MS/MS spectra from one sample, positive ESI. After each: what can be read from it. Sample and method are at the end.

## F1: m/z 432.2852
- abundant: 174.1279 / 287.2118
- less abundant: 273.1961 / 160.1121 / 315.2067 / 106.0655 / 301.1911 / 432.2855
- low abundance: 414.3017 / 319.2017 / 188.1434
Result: Ranked ion formulas (unconfirmed): C24H38N3O4+ (94% of fragment height); C20H44NNaO5P+ (94% of fragment height). Top candidate: [M+H]+ of C24H37N3O4. If C24H38N3O4+: main product ions: 315.2067 C19H27N2O2+, 301.1911 C18H25N2O2+, 287.2118 C18H27N2O+, 273.1961 C17H25N2O+, 174.1279 C12H16N+, 160.1121 C11H14N+, 106.0655 C7H8N+. Retention time: 6.2 min.

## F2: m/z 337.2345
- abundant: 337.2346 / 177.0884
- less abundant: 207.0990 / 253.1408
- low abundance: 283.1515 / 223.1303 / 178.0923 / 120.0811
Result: Best ion formula, uncertain: C18H34NaO4+. Retention time: 6.2 min.
Peak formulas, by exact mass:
m/z 177.0884 C9H14NaO2+ loss of C9H20O2
m/z 207.0990 C10H16NaO3+ loss of C8H18O
m/z 223.1303 C11H20NaO3+ loss of C7H14O
m/z 253.1408 C12H22NaO4+ loss of C6H12
m/z 337.2346 C18H34NaO4+ precursor

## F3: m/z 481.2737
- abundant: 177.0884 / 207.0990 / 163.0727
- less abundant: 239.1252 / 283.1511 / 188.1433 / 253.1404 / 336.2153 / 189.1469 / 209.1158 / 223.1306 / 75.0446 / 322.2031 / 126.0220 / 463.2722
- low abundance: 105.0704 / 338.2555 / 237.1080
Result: By mass alone: 105.0704 C8H9+, 75.0446 C3H7O2+. Retention time: 6.3 min.

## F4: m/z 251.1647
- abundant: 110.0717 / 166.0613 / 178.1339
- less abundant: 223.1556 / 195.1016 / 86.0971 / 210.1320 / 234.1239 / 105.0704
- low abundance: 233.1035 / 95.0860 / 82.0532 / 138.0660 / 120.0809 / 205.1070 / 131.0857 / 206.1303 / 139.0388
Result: Precursor loses C4H8 to 195.1016. By mass alone: 105.0704 C8H9+, 95.0860 C7H11+, 86.0971 C5H12N+. Retention time: 6.3 min.

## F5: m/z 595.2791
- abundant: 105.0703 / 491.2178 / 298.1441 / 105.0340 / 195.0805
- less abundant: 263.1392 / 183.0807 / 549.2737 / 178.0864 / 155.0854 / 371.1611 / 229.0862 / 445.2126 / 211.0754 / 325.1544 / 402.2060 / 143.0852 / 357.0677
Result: The ion at 298.1441 would be the monomer if this is a proton-bound dimer. Precursor loses CH2O2 to 549.2737. By mass alone: 155.0854 C12H11+, 143.0852 C11H11+, 105.0703 C8H9+. Ranked ion formulas (unconfirmed): C36H39N2O6+ (93% of fragment height). Retention time: 6.5 min.

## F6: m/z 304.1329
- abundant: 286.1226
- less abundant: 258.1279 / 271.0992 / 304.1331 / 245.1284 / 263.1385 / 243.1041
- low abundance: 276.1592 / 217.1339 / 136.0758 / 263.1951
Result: C20H18NO2+; most likely C20H17NO2 as [M+H]+. No structure assigned. Retention time: 6.5 min.
Peak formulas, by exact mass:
m/z 136.0758 C8H10NO+ loss of C12H8O
m/z 258.1279 C19H16N+ loss of CH2O2
m/z 271.0992 C19H13NO+•
m/z 286.1226 C20H16NO+ loss of H2O
m/z 304.1331 C20H18NO2+ precursor

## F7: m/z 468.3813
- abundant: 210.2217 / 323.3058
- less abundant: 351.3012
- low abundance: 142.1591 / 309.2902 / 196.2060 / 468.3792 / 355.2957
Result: By mass alone: 142.1591 C9H20N+. Ranked ion formulas (unconfirmed): C26H50N3O4+ (100% of fragment height). Retention time: 6.5 min.

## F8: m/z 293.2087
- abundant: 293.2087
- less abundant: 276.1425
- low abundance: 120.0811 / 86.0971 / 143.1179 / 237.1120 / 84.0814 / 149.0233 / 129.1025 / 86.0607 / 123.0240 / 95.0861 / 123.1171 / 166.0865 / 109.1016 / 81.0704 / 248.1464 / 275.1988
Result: Precursor loses H2O to 275.1988. By mass alone: 143.1179 C7H15N2O+, 129.1025 C6H13N2O+, 123.1171 C9H15+, 109.1016 C8H13+, 95.0861 C7H11+, 86.0971 C5H12N+, 86.0607 C4H8NO+, 84.0814 C5H10N+, 81.0704 C6H9+. Retention time: 6.7 min.

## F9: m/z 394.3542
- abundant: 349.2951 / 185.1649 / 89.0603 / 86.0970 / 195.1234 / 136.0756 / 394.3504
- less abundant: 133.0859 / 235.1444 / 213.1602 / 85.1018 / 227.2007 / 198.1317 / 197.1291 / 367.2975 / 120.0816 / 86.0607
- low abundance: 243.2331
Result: Precursor loses C2H7N to 349.2951. By mass alone: 136.0756 C8H10NO+, 133.0859 C6H13O3+, 120.0816 C8H10N+, 89.0603 C4H9O2+, 86.0970 C5H12N+, 86.0607 C4H8NO+, 85.1018 C6H13+. Retention time: 6.7 min.

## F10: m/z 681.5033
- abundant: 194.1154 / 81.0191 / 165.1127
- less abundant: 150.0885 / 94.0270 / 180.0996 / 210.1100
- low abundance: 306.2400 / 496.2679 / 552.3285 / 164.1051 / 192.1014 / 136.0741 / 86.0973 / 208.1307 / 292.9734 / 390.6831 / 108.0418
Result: C36H70N2NaO8+; most likely C18H35NO4 as [2M+Na]+. No structure assigned. Another ion of the same compound would help confirm this. Retention time: 6.8 min.
Peak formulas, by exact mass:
m/z 81.0191 CH5O4+
m/z 94.0270 C3H5NNaO+
m/z 150.0885 C7H13NNaO+
m/z 164.1051 C8H15NNaO+
m/z 165.1127 C7H17O4+
m/z 180.0996 C8H15NNaO2+
m/z 192.1014 C11H14NO2+
m/z 194.1154 C9H17NNaO2+
m/z 210.1100 C9H17NNaO3+
m/z 306.2400 C17H33NNaO2+

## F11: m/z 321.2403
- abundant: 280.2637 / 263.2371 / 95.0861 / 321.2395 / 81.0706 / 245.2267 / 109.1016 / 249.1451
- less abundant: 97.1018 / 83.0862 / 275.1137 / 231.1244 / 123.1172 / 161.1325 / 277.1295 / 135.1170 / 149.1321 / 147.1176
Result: By mass alone: 149.1321 C11H17+, 123.1172 C9H15+, 109.1016 C8H13+, 97.1018 C7H13+, 95.0861 C7H11+, 83.0862 C6H11+, 81.0706 C6H9+. Retention time: 6.9 min.

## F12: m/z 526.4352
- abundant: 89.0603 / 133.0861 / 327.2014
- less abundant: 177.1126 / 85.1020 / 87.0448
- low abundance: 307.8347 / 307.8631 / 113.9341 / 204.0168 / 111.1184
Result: By mass alone: 133.0861 C6H13O3+, 89.0603 C4H9O2+, 87.0448 C4H7O2+, 85.1020 C6H13+. Retention time: 7.0 min.

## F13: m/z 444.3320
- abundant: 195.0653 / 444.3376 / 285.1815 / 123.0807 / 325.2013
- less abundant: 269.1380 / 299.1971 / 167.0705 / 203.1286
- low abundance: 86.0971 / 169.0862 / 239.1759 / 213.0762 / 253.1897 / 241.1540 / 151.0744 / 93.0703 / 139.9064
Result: By mass alone: 123.0807 C8H11O+, 86.0971 C5H12N+. Retention time: 7.1 min.

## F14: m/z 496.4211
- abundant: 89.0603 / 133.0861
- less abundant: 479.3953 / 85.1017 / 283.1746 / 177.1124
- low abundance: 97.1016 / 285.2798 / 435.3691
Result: [M+NH4]+ of C26H54O7; a weak lead is 3,6,9,12,15,18-Hexaoxadotriacontan-1-ol, CCCCCCCCCCCCCCOCCOCCOCCOCCOCCOCCO or something close to it. Likely class: Organooxygen compounds. Retention time: 7.2 min.
Possible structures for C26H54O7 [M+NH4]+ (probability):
3,6,9,12,15,18-Hexaoxadotriacontan-1-ol, CCCCCCCCCCCCCCOCCOCCOCCOCCOCCOCCO, p=59%
other, p=41%
Peak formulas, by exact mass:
m/z 85.1017 C6H13+
m/z 97.1016 C7H13+
m/z 283.1746 C12H27O7+
m/z 479.3953 C26H55O7+ loss of NH3

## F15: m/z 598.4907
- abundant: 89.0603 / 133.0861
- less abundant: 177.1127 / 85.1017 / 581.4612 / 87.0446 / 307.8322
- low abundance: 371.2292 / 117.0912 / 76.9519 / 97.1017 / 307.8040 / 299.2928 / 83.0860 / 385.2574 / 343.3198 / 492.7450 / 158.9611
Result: [M+NH4]+ of C31H64O9; a weak lead is CCCCCCCCCCCCCCCOCCOCCOCCOCCOCCOCCOCCOCCO or something close to it. Likely class: Organooxygen compounds. Retention time: 7.3 min.
Possible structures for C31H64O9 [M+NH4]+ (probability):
CCCCCCCCCCCCCCCOCCOCCOCCOCCOCCOCCOCCOCCO, p=67%
other, p=33%
Peak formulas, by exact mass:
m/z 83.0860 C6H11+
m/z 85.1017 C6H13+
m/z 87.0446 C4H7O2+
m/z 97.1017 C7H13+
m/z 117.0912 C6H13O2+
m/z 371.2292 C16H35O9+
m/z 581.4612 C31H65O9+ loss of NH3

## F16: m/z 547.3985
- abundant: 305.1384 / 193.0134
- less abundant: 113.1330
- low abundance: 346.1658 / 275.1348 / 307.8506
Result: C33H55O6+; most likely C33H54O6 as [M+H]+. No structure assigned. Likely class: Benzene and substituted derivatives. Retention time: 7.5 min.
Possible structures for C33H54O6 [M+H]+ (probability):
Tris(2-ethylhexyl)trimellitate, CCCCC(CC)COC(=O)c1ccc(C(=O)OCC(CC)CCCC)c(C(=O)OCC(CC)CCCC)c1, p=30%
trioctyl benzene-1,2,4-tricarboxylate, CCCCCCCCOC(=O)c1ccc(C(=O)OCCCCCCCC)c(C(=O)OCCCCCCCC)c1, p=15%
tris(6-methylheptyl) benzene-1,2,4-tricarboxylate, CC(C)CCCCCOC(=O)c1ccc(C(=O)OCCCCCC(C)C)c(C(=O)OCCCCCC(C)C)c1, p=14%
other, p=41%
Peak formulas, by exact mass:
m/z 113.1330 C8H17+
m/z 193.0134 C9H5O5+
m/z 305.1384 C17H21O5+

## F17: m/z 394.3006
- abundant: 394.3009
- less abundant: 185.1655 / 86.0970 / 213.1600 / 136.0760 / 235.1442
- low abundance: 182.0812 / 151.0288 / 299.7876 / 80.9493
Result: By mass alone: 136.0760 C8H10NO+, 86.0970 C5H12N+. Retention time: 7.8 min.

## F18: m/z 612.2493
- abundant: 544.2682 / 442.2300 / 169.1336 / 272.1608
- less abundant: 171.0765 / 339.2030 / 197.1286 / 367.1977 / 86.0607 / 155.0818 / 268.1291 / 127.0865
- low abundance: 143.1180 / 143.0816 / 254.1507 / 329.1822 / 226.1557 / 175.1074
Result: By mass alone: 171.0765 C7H11N2O3+, 169.1336 C9H17N2O+, 155.0818 C7H11N2O2+, 143.1180 C7H15N2O+, 143.0816 C6H11N2O2+, 127.0865 C6H11N2O+, 86.0607 C4H8NO+. Retention time: 8.8 min.

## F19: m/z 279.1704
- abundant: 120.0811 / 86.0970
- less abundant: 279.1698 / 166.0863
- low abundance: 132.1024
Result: [M+H]+ of C15H22N2O3; a weak lead is H-Phe-Leu-OH, CC(C)CC(NC(=O)C(N)Cc1ccccc1)C(=O)O or something close to it. Retention time: 11.2 min.
Peak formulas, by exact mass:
m/z 86.0970 C5H12N+ loss of C10H11NO3
m/z 120.0811 C8H10N+ loss of C7H13NO3
m/z 166.0863 C9H12NO2+ loss of C6H11NO
m/z 279.1698 C15H23N2O3+ precursor

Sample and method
Mass spectrometer: Q Exactive
Preparation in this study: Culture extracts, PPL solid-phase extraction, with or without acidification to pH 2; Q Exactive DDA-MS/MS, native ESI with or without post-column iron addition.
Sample: run type: medium control; extract: PPL SPE, not acidified; medium: iron-supplemented medium
Study: Altermonas Iron Limiting Media Metabolomic Profling
Tags: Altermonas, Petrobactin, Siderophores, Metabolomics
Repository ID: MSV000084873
